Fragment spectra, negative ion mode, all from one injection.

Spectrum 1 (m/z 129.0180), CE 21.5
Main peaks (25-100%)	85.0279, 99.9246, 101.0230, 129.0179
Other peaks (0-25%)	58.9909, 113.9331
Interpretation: Likely inorganic or metal-containing ion. A better scan would help confirm this. Estimated probability 0.78. The spectrum may be mixed. It comes off at 1557 s.

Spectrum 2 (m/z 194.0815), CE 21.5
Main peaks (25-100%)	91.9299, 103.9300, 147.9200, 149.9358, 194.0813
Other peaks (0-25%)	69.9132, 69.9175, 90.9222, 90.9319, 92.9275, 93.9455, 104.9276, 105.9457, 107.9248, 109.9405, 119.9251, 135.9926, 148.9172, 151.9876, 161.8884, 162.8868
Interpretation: Likely inorganic or metal-containing ion. Estimated probability 0.80. The spectrum may be mixed. It comes off at 1557 s.

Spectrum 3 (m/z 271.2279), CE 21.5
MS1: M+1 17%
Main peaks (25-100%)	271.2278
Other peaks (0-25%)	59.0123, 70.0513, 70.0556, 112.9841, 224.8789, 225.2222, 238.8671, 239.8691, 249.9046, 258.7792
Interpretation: Best ion formula, uncertain: C16H31O3-. It comes off at 1557 s.

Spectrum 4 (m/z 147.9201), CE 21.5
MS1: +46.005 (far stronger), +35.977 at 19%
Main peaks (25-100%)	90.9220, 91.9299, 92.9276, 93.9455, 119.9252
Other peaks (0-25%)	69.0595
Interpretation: Likely inorganic or metal-containing ion. Estimated probability 0.80. It comes off at 1558 s.

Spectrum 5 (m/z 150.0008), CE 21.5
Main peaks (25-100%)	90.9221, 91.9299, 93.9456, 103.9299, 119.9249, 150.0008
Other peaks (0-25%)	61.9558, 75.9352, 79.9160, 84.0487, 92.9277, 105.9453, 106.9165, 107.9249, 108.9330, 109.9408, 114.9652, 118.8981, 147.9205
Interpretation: Likely inorganic or metal-containing ion. Estimated probability 0.80. The spectrum may be mixed. It comes off at 1558 s.

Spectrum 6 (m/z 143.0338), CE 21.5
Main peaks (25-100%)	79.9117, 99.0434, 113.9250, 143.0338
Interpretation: Likely inorganic or metal-containing ion. A better scan would help confirm this. Estimated probability 0.78. The spectrum may be mixed. It comes off at 1558 s.

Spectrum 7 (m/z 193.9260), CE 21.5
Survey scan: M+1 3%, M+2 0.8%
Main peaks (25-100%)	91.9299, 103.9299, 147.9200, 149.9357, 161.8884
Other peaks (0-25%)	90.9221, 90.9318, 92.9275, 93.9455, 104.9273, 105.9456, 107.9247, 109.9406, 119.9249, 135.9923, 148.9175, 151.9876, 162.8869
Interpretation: Likely inorganic or metal-containing ion. Estimated probability 0.80. It comes off at 1558 s.

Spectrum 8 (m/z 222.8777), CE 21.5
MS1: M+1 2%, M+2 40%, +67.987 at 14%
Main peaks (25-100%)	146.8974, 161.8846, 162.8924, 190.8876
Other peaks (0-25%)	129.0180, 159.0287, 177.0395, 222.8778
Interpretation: Likely inorganic or metal-containing ion. Estimated probability 0.80. It comes off at 1558 s.

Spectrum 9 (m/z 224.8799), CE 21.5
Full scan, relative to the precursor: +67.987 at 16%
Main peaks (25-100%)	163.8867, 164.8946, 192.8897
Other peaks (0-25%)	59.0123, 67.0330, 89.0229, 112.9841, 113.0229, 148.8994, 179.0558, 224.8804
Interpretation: Likely inorganic or metal-containing ion. Estimated probability 0.80. It comes off at 1558 s.

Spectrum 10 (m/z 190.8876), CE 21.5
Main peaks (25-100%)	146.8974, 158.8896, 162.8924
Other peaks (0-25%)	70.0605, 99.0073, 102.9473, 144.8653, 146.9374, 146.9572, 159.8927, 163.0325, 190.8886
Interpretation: Likely inorganic or metal-containing ion. Estimated probability 0.80. The spectrum may be mixed. It comes off at 1559 s.

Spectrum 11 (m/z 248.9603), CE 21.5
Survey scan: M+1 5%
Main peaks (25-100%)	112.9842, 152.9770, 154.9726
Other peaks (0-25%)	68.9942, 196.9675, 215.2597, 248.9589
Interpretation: Likely inorganic or metal-containing ion. Estimated probability 0.80. It comes off at 1559 s.

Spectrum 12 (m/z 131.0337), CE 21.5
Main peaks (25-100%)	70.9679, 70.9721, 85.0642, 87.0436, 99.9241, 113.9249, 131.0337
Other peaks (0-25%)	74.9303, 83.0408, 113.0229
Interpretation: Precursor loses CO2 to 87.0436. Formula: undetermined. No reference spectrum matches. The spectrum may be mixed. It comes off at 1559 s.

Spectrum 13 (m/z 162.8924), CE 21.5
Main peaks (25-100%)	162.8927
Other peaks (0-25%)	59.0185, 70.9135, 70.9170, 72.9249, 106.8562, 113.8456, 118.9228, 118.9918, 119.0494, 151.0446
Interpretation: Likely inorganic or metal-containing ion. A better scan would help confirm this. Estimated probability 0.78. It comes off at 1559 s.

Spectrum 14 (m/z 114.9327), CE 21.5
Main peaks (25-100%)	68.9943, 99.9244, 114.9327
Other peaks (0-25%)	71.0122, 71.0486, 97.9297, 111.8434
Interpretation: Likely inorganic or metal-containing ion. A better scan would help confirm this. Estimated probability 0.78. The spectrum may be mixed. It comes off at 1559 s.

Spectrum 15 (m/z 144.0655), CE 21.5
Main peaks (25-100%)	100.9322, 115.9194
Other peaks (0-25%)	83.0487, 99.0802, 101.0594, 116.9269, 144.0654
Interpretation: Likely inorganic or metal-containing ion. Estimated probability 0.80. It comes off at 1559 s.

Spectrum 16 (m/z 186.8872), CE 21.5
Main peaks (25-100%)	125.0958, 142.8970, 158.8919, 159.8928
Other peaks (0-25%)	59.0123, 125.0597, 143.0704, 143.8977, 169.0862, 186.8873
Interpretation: Likely inorganic or metal-containing ion. Estimated probability 0.80. The spectrum may be mixed. It comes off at 1559 s.

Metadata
Organism or sample type: Solanum lycopersicum
Instrument: Thermo Q Exactive Plus Orbitrap
Study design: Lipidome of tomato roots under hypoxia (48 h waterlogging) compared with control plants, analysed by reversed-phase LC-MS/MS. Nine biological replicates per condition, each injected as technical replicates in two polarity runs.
Treatment: control (no waterlogging)
Method: C30 reversed phase, negative mode
Strain: Moneymaker
Material: roots
Extract: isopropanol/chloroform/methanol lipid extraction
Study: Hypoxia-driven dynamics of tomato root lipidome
